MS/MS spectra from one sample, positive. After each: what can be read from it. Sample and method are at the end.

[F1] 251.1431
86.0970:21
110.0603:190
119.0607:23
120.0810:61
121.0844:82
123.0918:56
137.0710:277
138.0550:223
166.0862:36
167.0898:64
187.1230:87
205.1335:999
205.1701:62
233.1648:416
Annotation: Best ion formula, uncertain: C18H19O+. This ion alone may not settle the call. Some main peaks are unassigned, so the spectrum may be mixed. It comes off at 5.0 min.

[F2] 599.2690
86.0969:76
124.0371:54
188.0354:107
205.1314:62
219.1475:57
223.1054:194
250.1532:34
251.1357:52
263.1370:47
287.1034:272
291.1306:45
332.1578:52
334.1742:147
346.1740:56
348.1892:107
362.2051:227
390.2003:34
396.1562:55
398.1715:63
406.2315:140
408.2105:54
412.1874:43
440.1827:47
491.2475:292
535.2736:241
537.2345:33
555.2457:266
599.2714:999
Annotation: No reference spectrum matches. Formula: undetermined. Small ions: 86.0969 C5H12N+. It comes off at 5.2 min.

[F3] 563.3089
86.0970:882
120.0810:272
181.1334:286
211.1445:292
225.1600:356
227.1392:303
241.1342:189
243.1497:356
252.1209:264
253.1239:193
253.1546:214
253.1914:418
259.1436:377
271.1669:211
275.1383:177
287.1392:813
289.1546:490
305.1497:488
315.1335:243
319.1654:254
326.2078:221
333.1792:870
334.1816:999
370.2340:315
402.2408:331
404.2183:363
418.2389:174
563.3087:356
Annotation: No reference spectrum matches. Formula: undetermined. Small ions: 120.0810 C8H10N+, 86.0970 C5H12N+. It comes off at 5.3 min.

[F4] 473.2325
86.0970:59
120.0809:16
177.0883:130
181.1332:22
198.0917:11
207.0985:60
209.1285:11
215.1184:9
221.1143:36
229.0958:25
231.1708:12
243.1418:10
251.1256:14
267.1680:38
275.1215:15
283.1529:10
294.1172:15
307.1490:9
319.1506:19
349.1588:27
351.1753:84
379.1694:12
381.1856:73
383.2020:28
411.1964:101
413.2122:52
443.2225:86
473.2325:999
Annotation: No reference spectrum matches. Formula: undetermined. Mass differences fit CH2O to 443.2225, C2H4O2 to 413.2122. Small ions: 120.0809 C8H10N+, 86.0970 C5H12N+. It comes off at 5.4 min.

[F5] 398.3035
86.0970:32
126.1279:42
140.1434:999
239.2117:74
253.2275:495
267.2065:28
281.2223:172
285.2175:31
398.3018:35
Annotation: Best ion formula, uncertain: C21H40N3O4+. (p = 0.68). It comes off at 5.4 min.
Annotated peaks: 398.3018 precursor; 281.2223 C16H29N2O2+; 253.2275 C15H29N2O+; 239.2117 C14H27N2O+; 140.1434 C9H18N+; 126.1279 C8H16N+

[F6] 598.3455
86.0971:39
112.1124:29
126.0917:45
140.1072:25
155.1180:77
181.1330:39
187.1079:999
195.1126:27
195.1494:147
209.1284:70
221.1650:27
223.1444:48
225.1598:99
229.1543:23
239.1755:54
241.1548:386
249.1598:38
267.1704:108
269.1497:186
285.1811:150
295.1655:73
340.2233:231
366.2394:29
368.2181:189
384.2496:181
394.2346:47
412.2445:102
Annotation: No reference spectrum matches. Formula candidates: C28H48N5O9+ 0.15. Small ions: 155.1180 C8H15N2O+. It comes off at 5.5 min.

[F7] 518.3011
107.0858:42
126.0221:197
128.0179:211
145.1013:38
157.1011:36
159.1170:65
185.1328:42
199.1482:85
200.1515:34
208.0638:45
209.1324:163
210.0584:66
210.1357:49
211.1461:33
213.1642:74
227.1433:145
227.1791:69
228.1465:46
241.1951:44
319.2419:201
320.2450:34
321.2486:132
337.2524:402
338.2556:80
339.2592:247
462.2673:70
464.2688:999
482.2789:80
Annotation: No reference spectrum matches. Formula: undetermined. Mass differences fit 3 H2O to 464.2688. Small ions: 159.1170 C12H15+. It comes off at 5.9 min.

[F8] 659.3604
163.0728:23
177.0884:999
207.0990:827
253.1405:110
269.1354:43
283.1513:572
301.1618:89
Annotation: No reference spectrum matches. Formula candidates: C31H56NaO13+ 0.10. It comes off at 6.2 min.

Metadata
MS platform: Q Exactive
Run details: extract: PPL SPE, not acidified; medium: iron-free medium; run type: medium control
Project: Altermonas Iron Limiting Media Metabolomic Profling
Keywords: Altermonas, Petrobactin, Siderophores, Metabolomics
